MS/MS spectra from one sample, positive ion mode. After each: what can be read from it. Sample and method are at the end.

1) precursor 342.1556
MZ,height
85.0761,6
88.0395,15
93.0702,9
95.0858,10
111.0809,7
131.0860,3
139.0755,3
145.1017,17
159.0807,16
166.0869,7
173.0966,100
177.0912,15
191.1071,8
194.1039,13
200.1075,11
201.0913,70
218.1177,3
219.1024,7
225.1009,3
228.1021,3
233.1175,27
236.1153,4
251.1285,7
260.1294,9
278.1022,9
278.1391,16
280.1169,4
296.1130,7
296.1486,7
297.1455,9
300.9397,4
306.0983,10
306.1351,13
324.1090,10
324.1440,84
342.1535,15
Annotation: By mass alone: 166.0869 C9H12NO2+, 145.1017 C11H13+, 111.0809 C7H11O+, 95.0858 C7H11+, 93.0702 C7H9+, 88.0395 C3H6NO2+, 85.0761 C4H9N2+. Retention time: 157 s.

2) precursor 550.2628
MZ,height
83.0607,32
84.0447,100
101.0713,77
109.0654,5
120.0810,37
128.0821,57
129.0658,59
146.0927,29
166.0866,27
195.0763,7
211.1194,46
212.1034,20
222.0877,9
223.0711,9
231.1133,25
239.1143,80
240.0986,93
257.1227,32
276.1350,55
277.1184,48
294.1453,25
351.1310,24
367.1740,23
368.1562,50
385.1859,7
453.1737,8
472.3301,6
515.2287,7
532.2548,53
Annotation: By mass alone: 146.0927 C5H12N3O2+, 129.0658 C5H9N2O2+, 128.0821 C5H10N3O+, 120.0810 C8H10N+, 109.0654 C7H9O+, 101.0713 C4H9N2O+, 84.0447 C4H6NO+, 83.0607 C4H7N2+. Retention time: 168 s.

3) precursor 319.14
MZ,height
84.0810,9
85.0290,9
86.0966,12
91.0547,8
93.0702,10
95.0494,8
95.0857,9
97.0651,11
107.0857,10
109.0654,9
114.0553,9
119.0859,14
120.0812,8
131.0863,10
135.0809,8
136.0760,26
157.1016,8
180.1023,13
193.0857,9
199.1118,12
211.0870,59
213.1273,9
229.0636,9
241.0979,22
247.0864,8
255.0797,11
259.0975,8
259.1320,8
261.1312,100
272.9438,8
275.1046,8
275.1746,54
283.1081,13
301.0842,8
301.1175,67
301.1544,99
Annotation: By mass alone: 136.0760 C8H10NO+, 135.0809 C9H11O+, 120.0812 C8H10N+, 119.0859 C9H11+, 114.0553 C5H8NO2+, 109.0654 C7H9O+, 107.0857 C8H11+, 97.0651 C6H9O+, 95.0857 C7H11+, 95.0494 C6H7O+, 93.0702 C7H9+, 91.0547 C7H7+, 86.0966 C5H12N+, 85.0290 C4H5O2+, 84.0810 C5H10N+. Retention time: 179 s.

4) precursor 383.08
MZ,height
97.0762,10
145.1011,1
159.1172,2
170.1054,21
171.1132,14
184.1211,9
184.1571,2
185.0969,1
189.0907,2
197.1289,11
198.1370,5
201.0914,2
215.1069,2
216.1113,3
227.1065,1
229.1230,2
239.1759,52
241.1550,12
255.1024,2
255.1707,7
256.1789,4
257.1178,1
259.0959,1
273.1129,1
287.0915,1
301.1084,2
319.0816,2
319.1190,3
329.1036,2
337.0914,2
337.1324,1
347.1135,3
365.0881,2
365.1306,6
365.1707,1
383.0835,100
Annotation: By mass alone: 171.1132 C8H15N2O2+, 97.0762 C5H9N2+. Retention time: 190 s.

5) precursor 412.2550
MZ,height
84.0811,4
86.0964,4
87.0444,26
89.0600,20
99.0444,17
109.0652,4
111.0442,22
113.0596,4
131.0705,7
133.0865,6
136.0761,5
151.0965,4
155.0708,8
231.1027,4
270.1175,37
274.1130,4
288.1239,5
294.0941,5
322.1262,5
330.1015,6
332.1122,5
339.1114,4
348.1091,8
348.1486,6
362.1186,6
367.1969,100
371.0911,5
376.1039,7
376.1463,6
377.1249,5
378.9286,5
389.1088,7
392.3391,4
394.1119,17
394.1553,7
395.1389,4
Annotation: By mass alone: 155.0708 C8H11O3+, 136.0761 C8H10NO+, 133.0865 C6H13O3+, 131.0705 C6H11O3+, 111.0442 C6H7O2+, 99.0444 C5H7O2+, 89.0600 C4H9O2+, 87.0444 C4H7O2+. Retention time: 191 s.

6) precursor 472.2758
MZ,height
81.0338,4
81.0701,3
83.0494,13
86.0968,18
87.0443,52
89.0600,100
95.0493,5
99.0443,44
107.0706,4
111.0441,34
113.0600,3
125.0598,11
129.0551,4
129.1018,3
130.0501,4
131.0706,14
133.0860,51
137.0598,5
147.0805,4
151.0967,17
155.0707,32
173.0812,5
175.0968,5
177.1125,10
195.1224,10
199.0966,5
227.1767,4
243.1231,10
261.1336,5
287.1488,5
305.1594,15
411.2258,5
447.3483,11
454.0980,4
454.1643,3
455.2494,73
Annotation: By mass alone: 155.0707 C8H11O3+, 151.0967 C6H15O4+, 133.0860 C6H13O3+, 131.0706 C6H11O3+, 125.0598 C7H9O2+, 111.0441 C6H7O2+, 99.0443 C5H7O2+, 89.0600 C4H9O2+, 87.0443 C4H7O2+, 86.0968 C5H12N+, 83.0494 C5H7O+. Retention time: 226 s.

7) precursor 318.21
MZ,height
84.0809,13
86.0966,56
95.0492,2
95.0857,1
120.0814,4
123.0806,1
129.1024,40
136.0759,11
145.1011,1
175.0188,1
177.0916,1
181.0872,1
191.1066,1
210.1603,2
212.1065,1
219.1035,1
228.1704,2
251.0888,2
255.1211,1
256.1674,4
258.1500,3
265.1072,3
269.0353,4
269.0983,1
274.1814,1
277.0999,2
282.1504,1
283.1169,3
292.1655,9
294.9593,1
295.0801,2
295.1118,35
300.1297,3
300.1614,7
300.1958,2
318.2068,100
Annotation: By mass alone: 86.0966 C5H12N+, 84.0809 C5H10N+. Retention time: 246 s.

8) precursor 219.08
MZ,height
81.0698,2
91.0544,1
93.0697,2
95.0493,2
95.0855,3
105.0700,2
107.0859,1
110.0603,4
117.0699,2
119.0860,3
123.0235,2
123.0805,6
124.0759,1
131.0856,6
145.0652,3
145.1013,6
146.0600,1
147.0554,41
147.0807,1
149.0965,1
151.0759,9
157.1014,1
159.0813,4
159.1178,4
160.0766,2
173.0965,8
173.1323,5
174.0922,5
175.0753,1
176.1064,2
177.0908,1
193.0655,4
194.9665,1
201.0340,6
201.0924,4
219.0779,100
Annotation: By mass alone: 145.1013 C11H13+, 131.0856 C10H11+, 123.0805 C8H11O+, 110.0603 C6H8NO+, 95.0855 C7H11+, 81.0698 C6H9+. Retention time: 253 s.

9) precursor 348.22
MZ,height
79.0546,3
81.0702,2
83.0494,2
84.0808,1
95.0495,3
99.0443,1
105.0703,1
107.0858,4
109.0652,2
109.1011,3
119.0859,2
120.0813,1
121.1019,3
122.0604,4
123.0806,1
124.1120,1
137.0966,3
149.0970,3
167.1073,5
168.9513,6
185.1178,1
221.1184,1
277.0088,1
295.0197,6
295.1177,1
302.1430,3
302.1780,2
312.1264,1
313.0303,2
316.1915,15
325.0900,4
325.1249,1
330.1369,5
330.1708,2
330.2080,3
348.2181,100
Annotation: By mass alone: 137.0966 C9H13O+, 124.1120 C8H14N+, 123.0806 C8H11O+, 122.0604 C7H8NO+, 121.1019 C9H13+, 120.0813 C8H10N+, 119.0859 C9H11+, 109.1011 C8H13+, 109.0652 C7H9O+, 107.0858 C8H11+, 105.0703 C8H9+, 99.0443 C5H7O2+, 95.0495 C6H7O+, 84.0808 C5H10N+, 83.0494 C5H7O+, 81.0702 C6H9+, 79.0546 C6H7+. Retention time: 269 s.

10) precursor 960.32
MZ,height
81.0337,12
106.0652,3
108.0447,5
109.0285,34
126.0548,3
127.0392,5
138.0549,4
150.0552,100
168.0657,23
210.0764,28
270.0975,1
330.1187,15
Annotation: By mass alone: 168.0657 C8H10NO3+, 127.0392 C6H7O3+, 109.0285 C6H5O2+, 108.0447 C6H6NO+, 81.0337 C5H5O+. Retention time: 272 s.

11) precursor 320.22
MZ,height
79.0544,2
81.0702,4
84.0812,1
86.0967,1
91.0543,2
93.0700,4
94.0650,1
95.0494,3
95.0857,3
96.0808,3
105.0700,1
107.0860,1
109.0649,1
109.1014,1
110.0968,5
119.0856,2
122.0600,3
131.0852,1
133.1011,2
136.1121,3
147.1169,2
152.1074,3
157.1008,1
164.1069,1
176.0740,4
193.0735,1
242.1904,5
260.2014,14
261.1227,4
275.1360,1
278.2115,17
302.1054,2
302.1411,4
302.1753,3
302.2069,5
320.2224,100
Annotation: By mass alone: 157.1008 C12H13+, 152.1074 C9H14NO+, 136.1121 C9H14N+, 133.1011 C10H13+, 131.0852 C10H11+, 119.0856 C9H11+, 110.0968 C7H12N+, 109.1014 C8H13+, 109.0649 C7H9O+, 107.0860 C8H11+, 105.0700 C8H9+, 96.0808 C6H10N+, 95.0857 C7H11+, 95.0494 C6H7O+, 94.0650 C6H8N+, 93.0700 C7H9+, 91.0543 C7H7+, 86.0967 C5H12N+, 84.0812 C5H10N+, 81.0702 C6H9+, 79.0544 C6H7+. Retention time: 275 s.

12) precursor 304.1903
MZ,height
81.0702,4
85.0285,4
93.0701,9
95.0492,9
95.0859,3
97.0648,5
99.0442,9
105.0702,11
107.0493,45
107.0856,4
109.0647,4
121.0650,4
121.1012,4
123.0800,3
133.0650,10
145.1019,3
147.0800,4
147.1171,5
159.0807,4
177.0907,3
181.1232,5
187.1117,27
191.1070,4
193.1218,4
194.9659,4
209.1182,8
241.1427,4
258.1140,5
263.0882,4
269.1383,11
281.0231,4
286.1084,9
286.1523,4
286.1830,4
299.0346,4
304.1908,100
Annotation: By mass alone: 147.1171 C11H15+, 145.1019 C11H13+, 121.1012 C9H13+, 121.0650 C8H9O+, 109.0647 C7H9O+, 107.0856 C8H11+, 107.0493 C7H7O+, 105.0702 C8H9+, 99.0442 C5H7O2+, 97.0648 C6H9O+, 95.0859 C7H11+, 95.0492 C6H7O+, 93.0701 C7H9+, 85.0285 C4H5O2+, 81.0702 C6H9+. Retention time: 286 s.

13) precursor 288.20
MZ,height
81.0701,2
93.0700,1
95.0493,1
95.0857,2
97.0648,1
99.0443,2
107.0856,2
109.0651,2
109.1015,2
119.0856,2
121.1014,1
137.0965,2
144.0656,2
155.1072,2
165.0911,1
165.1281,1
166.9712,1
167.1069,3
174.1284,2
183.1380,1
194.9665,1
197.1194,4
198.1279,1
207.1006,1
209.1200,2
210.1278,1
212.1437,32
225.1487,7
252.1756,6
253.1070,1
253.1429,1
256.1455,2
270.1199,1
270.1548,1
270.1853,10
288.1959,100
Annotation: By mass alone: 99.0443 C5H7O2+, 95.0857 C7H11+, 81.0701 C6H9+. Retention time: 315 s.

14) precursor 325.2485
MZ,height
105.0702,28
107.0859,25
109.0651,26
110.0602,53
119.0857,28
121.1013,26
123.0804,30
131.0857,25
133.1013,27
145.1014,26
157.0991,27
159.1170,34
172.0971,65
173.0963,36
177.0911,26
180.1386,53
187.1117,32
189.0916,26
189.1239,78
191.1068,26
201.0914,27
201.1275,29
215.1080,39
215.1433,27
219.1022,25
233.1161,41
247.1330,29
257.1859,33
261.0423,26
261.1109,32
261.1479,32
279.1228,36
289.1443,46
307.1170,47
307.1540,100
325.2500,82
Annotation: By mass alone: 172.0971 C8H14NO3+, 159.1170 C12H15+, 145.1014 C11H13+, 133.1013 C10H13+, 131.0857 C10H11+, 123.0804 C8H11O+, 121.1013 C9H13+, 119.0857 C9H11+, 110.0602 C6H8NO+, 109.0651 C7H9O+, 107.0859 C8H11+, 105.0702 C8H9+. Retention time: 317 s.

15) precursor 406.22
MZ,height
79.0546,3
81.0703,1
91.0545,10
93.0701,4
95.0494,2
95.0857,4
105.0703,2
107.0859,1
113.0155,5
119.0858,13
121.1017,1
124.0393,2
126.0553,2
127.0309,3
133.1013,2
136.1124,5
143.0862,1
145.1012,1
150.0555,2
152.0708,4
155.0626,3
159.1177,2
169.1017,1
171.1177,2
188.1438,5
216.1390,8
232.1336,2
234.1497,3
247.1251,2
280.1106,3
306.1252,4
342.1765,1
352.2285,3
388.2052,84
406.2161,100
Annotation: By mass alone: 136.1124 C9H14N+, 119.0858 C9H11+, 93.0701 C7H9+, 91.0545 C7H7+. Retention time: 330 s.

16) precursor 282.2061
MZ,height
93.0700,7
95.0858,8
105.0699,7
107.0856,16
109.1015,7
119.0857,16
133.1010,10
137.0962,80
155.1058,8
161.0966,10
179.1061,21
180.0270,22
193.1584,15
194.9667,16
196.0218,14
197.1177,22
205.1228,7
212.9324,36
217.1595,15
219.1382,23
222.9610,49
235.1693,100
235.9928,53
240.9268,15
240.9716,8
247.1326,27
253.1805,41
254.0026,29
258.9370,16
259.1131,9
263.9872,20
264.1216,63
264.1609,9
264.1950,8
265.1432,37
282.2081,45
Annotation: By mass alone: 137.0962 C9H13O+, 133.1010 C10H13+, 119.0857 C9H11+, 109.1015 C8H13+, 107.0856 C8H11+, 105.0699 C8H9+, 95.0858 C7H11+, 93.0700 C7H9+. Retention time: 375 s.

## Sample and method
Study organism: Pseudonitzschia
Mass spectrometer: Q-Exactive
Study design: Untargeted metabolomics of dissolved organic matter from cultures of five Pseudo-nitzschia species and from coastal seawater samples. Cultures were sampled as filtered (DOM) or unfiltered material, alongside culture medium and procedure blanks.
This injection: setting: coastal seawater site; extract: unfiltered; material: coastal seawater dissolved organic matter
Study: Pseudonitzschia Metabolomes
